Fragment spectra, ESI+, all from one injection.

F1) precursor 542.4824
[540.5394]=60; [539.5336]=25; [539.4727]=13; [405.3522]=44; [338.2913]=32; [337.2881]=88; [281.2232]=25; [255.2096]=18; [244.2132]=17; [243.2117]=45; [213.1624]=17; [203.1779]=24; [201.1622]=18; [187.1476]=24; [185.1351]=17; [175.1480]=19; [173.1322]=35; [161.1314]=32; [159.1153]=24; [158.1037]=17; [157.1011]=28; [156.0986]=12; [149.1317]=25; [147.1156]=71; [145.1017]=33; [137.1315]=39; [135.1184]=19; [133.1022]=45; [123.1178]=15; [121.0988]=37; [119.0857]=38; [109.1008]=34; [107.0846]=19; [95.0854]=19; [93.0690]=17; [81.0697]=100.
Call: Not annotated. RT = 600 s

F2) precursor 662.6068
[662.6083]=100 [C40H81NNaO4+ (precursor)]; [660.6171]=5; [648.6494]=5; [646.6074]=8; [607.3935]=5; [603.5544]=15; [439.1982]=5; [435.3592]=10; [383.3313]=5; [381.3368]=17 [C24H45O3+]; [380.3342]=22; [311.2892]=7; [310.2784]=14; [309.2783]=95 [C20H37O2+]; [307.2588]=5 [C18H36NaO2+]; [267.1741]=11; [265.2711]=4; [264.2675]=33; [202.1242]=4; [161.1322]=7 [C12H17+]; [149.1338]=4; [147.1133]=6; [137.1008]=5; [99.0495]=5; [98.9829]=21.
Call: Tentatively the lipid Cer 40:0;O3 (C40H81NO4, [M+Na]+). Another ion of the same compound would help confirm this. RT = 525 s

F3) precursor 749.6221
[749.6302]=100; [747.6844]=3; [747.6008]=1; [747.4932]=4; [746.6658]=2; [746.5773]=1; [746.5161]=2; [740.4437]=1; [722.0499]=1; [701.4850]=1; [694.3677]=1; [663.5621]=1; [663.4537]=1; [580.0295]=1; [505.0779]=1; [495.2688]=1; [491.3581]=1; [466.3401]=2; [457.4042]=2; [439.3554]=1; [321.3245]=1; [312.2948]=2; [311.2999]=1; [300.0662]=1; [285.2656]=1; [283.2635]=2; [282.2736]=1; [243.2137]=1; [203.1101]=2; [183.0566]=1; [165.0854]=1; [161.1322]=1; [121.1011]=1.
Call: Unknown. RT = 562 s

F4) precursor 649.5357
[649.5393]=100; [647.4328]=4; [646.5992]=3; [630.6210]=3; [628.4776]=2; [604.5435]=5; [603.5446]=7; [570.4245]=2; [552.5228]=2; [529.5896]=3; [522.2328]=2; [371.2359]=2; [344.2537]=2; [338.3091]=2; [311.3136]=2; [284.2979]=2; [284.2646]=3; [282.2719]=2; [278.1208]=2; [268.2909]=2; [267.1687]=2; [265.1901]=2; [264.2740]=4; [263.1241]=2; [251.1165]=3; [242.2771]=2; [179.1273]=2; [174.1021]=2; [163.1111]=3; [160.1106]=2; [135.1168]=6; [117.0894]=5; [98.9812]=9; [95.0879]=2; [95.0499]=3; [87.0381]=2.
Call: Unknown. RT = 524 s

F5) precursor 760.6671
[760.6655]=13 [C44H90NO8+ (precursor)]; [312.2981]=19; [311.2941]=95 [C20H39O2+]; [284.2662]=17; [283.2628]=100 [C18H35O2+].
Call: [M+NH4]+ of C44H86O8; a weak lead is CCCCCCCCCCCCCCCCCC(=O)OCCOCCOCCOCCOCCOC(=O)CCCCCCCCCCCCCCC or something close to it. Class: Glycerolipids. RT = 545 s.
Structure candidates for C44H86O8 [M+NH4]+, most likely first: CCCCCCCCCCCCCCCCCC(=O)OCCOCCOCCOCCOCCOC(=O)CCCCCCCCCCCCCCC (68%) | other (32%)

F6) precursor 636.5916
[636.5908]=100 [C40H78NO4+ (precursor)]; [633.5835]=4; [621.6089]=6; [532.2948]=3; [505.2998]=4; [422.0711]=4; [380.3319]=6; [369.2365]=3; [338.3423]=3 [C22H44NO+]; [316.2794]=4; [311.2895]=9; [310.2825]=15; [309.2792]=48 [C20H37O2+]; [296.2991]=4; [291.2918]=4; [285.2687]=5; [284.2635]=18; [283.2628]=68 [C18H35O2+]; [272.2501]=4; [241.2051]=7; [233.1969]=4; [228.0179]=4; [225.1444]=4; [222.1162]=4; [205.1091]=3; [150.0681]=4; [145.1002]=4 [C11H13+]; [135.1147]=12; [125.0907]=4; [123.1154]=5; [123.0508]=4; [121.0982]=4; [109.1016]=7 [C8H13+]; [95.0898]=4; [93.0714]=6; [85.0652]=4 [C5H9O+].
Call: Tentative composition C40H78NO4+. RT = 494 s

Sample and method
MS platform: maXis
Study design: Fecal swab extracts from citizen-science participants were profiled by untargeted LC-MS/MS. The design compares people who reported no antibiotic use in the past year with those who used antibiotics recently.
Method: RP C18 LC-MS/MS positive, maXis qTOF
Run type: blank
Dataset: AMG 500 antibiotics 09222016
Repository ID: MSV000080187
